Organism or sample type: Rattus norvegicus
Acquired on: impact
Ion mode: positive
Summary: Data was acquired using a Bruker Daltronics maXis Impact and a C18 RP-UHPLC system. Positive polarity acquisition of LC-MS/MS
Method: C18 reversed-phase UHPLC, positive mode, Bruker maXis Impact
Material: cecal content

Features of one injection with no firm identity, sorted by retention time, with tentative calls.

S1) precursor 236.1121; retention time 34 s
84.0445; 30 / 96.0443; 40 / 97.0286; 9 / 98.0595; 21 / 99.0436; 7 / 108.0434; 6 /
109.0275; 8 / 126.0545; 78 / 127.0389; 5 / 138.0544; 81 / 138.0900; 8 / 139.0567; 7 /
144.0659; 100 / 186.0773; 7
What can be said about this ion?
[M+H]+ of C9H17NO6; best candidate, uncertain: Methyl 2-acetamido-2-deoxy-glucopyranoside, COC1OC(CO)C(O)C(O)C1NC(C)=O.
Ranked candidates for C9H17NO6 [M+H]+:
- Methyl 2-acetamido-2-deoxy-glucopyranoside, COC1OC(CO)C(O)C(O)C1NC(C)=O, p=0.53
- COC1C(O)C(CO)OC(O)C1NC(C)=O, p=0.12
- none of these, p=0.35
Annotated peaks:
- 84.0445 = C4H6NO+ loss of C5H12O5
- 96.0443 = C5H6NO+ loss of C4H12O5
- 97.0286 = C5H5O2+ loss of C4H13NO4
- 98.0595 = C5H8NO+ loss of C4H10O5
- 99.0436 = C5H7O2+ loss of C4H11NO4
- 108.0434 = C6H6NO+ loss of C3H12O5
- 109.0275 = C6H5O2+ loss of C3H13NO4
- 126.0545 = C6H8NO2+ loss of C3H10O4
- 127.0389 = C6H7O3+ loss of C3H11NO3
- 138.0544 = C7H8NO2+ loss of C2H10O4
- 138.0900 = C8H12NO+ loss of CH6O5
- 144.0659 = C6H10NO3+ loss of C3H8O3

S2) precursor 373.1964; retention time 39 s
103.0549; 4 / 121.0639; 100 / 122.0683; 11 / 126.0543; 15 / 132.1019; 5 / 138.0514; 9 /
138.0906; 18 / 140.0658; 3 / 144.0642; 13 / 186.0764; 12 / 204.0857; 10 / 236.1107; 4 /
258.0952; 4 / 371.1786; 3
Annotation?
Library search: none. Formula candidates: C17H29N2O7+ (93% of fragment height). Small ions: 144.0642 C6H10NO3+.

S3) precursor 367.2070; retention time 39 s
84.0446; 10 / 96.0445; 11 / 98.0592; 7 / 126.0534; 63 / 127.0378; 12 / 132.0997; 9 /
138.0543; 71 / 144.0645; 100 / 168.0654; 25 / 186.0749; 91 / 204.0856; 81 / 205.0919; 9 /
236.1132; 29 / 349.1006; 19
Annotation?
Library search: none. Formula candidates: C15H31N2O8+ (79% of fragment height). Small ions: 168.0654 C8H10NO3+, 144.0645 C6H10NO3+, 96.0445 C5H6NO+, 84.0446 C4H6NO+.

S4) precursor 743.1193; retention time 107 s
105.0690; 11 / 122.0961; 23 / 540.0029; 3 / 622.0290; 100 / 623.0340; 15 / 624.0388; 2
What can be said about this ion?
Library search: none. Formula: undetermined. Small ions: 122.0961 C8H12N+, 105.0690 C8H9+.

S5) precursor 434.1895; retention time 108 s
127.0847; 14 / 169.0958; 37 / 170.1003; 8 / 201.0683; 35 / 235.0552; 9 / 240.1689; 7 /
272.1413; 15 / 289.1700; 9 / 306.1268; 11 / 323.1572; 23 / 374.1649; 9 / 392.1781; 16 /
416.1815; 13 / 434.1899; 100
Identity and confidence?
C17H32N5O4S2+; most likely C17H31N5O4S2 as [M+H]+. No structure assigned. A better scan would help confirm this.
Annotated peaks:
- 169.0958 = C8H13N2O2+
- 240.1689 = C12H22N3O2+ loss of C5H10N2O2S2
- 272.1413 = C12H22N3O2S+ loss of C5H10N2O2S
- 306.1268 = C15H20N3O2S+ loss of C2H12N2O2S
- 374.1649 = C15H28N5O2S2+ loss of C2H4O2
- 392.1781 = C15H30N5O3S2+ loss of C2H2O
- 434.1899 = C17H32N5O4S2+ precursor

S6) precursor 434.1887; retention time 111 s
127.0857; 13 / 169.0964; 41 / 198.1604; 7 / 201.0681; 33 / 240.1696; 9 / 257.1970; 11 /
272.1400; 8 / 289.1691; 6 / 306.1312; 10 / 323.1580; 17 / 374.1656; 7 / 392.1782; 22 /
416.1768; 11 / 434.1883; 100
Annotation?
C17H32N5O4S2+; most likely C17H31N5O4S2 as [M+H]+. No structure assigned.
Annotated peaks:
- 127.0857 = C6H11N2O+
- 169.0964 = C8H13N2O2+
- 240.1696 = C12H22N3O2+ loss of C5H10N2O2S2
- 257.1970 = C12H25N4O2+ loss of C5H7NO2S2
- 272.1400 = C12H22N3O2S+ loss of C5H10N2O2S
- 289.1691 = C12H25N4O2S+ loss of C5H7NO2S
- 374.1656 = C15H28N5O2S2+ loss of C2H4O2
- 416.1768 = C17H30N5O3S2+ loss of H2O
- 434.1883 = C17H32N5O4S2+ precursor

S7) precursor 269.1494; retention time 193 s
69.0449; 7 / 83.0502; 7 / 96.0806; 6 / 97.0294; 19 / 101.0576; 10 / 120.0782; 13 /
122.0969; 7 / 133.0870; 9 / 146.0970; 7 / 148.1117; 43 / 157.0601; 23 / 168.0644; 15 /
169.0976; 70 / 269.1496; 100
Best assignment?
Best ion formula, uncertain: C13H21N2O4+.

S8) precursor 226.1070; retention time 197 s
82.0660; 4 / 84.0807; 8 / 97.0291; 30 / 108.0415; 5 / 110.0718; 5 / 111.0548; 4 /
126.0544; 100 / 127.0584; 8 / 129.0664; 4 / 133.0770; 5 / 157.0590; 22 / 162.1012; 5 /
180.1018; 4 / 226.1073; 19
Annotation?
C11H16NO4+; most likely C11H15NO4 as [M+H]+. No structure assigned. A better scan would help confirm this.
Ranked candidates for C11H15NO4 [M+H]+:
- 5-(3-hydroxy-2-methyl-4-oxo-1-pyridinyl)pentanoic acid, Cc1c(O)c(=O)ccn1CCCCC(=O)O, p=0.20
- none of these, p=0.80
Annotated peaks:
- 84.0807 = C5H10N+ loss of C6H6O4
- 126.0544 = C6H8NO2+ loss of C5H8O2
- 180.1018 = C10H14NO2+ loss of CH2O2
- 226.1073 = C11H16NO4+ precursor

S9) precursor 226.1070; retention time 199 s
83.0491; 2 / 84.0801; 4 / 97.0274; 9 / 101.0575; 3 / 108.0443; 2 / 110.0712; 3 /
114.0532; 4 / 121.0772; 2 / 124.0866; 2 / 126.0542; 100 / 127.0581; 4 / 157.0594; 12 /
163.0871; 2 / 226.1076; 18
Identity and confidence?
C11H16NO4+; most likely C11H15NO4 as [M+H]+. No structure assigned. A better scan would help confirm this.
Ranked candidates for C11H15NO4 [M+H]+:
- 5-(3-hydroxy-2-methyl-4-oxo-1-pyridinyl)pentanoic acid, Cc1c(O)c(=O)ccn1CCCCC(=O)O, p=0.20
- none of these, p=0.80
Annotated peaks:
- 97.0274 = C5H5O2+ loss of C6H11NO2
- 126.0542 = C6H8NO2+ loss of C5H8O2
- 226.1076 = C11H16NO4+ precursor

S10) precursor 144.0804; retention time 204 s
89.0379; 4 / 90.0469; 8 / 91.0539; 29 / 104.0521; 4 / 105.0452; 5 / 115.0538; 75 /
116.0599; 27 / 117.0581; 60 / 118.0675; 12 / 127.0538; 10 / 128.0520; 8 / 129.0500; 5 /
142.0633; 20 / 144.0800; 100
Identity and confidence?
Ion formula C10H10N+; adduct and structure open.

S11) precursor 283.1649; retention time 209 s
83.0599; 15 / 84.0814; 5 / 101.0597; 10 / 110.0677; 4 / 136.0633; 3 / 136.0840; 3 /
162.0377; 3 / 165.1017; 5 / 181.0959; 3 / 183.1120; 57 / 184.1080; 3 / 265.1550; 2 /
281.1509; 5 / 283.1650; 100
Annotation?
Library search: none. Formula candidates: C14H23N2O4+ (70% of fragment height). If right, neutral C14H22N2O4, [M+H]+. Under C14H23N2O4+: fragments: 265.1550 C14H21N2O3+, 183.1120 C9H15N2O2+, 181.0959 C9H13N2O2+, 165.1017 C9H13N2O+, 101.0597 C5H9O2+, 84.0814 C5H10N+, 83.0599 C4H7N2+.

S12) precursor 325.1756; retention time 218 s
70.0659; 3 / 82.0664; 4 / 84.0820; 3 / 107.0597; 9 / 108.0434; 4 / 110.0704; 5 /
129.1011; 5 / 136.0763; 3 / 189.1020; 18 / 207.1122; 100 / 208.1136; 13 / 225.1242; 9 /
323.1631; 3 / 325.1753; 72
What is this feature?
C16H25N2O5+; most likely C16H24N2O5 as [M+H]+. No structure assigned. A better scan would help confirm this.
Annotated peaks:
- 107.0597 = C6H7N2+
- 129.1011 = C6H13N2O+ loss of C10H12O4
- 189.1020 = C11H13N2O+ loss of C5H12O4
- 207.1122 = C11H15N2O2+ loss of C5H10O3
- 325.1753 = C16H25N2O5+ precursor

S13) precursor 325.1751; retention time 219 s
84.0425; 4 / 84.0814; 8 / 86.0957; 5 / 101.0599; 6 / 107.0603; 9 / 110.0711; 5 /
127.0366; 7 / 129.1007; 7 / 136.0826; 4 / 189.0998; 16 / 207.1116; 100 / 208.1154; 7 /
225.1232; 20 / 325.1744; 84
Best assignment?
C16H25N2O5+; most likely C16H24N2O5 as [M+H]+. No structure assigned. A better scan would help confirm this.
Annotated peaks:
- 84.0814 = C5H10N+
- 86.0957 = C5H12N+
- 101.0599 = C5H9O2+
- 107.0603 = C6H7N2+
- 129.1007 = C6H13N2O+ loss of C10H12O4
- 207.1116 = C11H15N2O2+ loss of C5H10O3
- 225.1232 = C11H17N2O3+ loss of C5H8O2
- 325.1744 = C16H25N2O5+ precursor

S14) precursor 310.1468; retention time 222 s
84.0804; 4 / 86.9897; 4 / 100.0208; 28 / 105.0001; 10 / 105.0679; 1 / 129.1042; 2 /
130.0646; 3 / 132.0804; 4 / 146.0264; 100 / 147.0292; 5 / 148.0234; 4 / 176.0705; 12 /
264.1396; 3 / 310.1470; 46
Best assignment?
C16H24NO3S+; most likely C16H23NO3S as [M+H]+. No structure assigned. A better scan would help confirm this.
Ranked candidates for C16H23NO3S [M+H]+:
- CCC(C)(C)c1ccc(OCC2NC(C(=O)O)CS2)cc1, p=0.21
- Cc1ccc(C(C)(C)C)c(OCC2NC(C(=O)O)CS2)c1, p=0.04
- none of these, p=0.75
Annotated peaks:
- 86.9897 = C3H3OS+
- 100.0208 = C4H6NS+
- 105.0001 = C3H5O2S+
- 146.0264 = C5H8NO2S+ loss of C11H16O
- 176.0705 = C10H10NO2+ loss of C6H14OS
- 310.1470 = C16H24NO3S+ precursor

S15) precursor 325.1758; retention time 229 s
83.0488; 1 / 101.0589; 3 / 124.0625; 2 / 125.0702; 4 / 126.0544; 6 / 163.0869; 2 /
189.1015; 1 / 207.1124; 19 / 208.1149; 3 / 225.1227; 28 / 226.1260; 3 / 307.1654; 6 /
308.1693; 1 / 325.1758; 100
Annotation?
Best ion formula, uncertain: C16H25N2O5+. A better scan would help confirm this.
Annotated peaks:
- 101.0589 = C5H9O2+
- 125.0702 = C6H9N2O+
- 126.0544 = C6H8NO2+ loss of C10H17NO3
- 163.0869 = C9H11N2O+ loss of C7H14O4
- 207.1124 = C11H15N2O2+ loss of C5H10O3
- 225.1227 = C11H17N2O3+ loss of C5H8O2
- 307.1654 = C16H23N2O4+ loss of H2O
- 325.1758 = C16H25N2O5+ precursor
